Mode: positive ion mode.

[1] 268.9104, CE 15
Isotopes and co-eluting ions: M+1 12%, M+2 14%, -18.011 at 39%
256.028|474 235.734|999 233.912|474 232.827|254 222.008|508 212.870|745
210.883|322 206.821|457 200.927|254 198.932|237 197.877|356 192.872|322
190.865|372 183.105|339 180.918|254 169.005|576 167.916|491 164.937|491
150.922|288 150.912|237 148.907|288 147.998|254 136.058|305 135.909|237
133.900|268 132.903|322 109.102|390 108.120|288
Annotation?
Neutral losses: C6H6 to 190.865. RT 14.6 min.

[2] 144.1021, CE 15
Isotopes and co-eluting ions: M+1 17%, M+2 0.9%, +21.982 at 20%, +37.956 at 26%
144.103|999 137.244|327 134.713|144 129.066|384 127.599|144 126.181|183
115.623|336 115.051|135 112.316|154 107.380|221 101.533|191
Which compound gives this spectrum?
Best ion formula, uncertain: C7H14NO2+. Some main peaks are unassigned, so the spectrum may be mixed. RT 14.7 min.

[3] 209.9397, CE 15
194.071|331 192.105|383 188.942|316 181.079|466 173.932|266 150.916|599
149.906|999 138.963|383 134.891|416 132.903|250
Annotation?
Reads as inorganic or metal-containing ion. This scan alone may not settle the call. The spectrum may be mixed. RT 14.8 min.

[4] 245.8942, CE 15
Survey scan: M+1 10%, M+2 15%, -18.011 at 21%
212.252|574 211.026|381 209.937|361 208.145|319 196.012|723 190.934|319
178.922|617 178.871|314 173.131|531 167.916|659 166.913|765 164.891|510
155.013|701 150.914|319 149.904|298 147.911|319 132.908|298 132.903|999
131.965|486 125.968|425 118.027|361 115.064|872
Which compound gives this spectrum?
Reads as inorganic or metal-containing ion. This scan alone may not settle the call. RT 14.8 min.

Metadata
Instrument: Waters SYNAPT G2-S
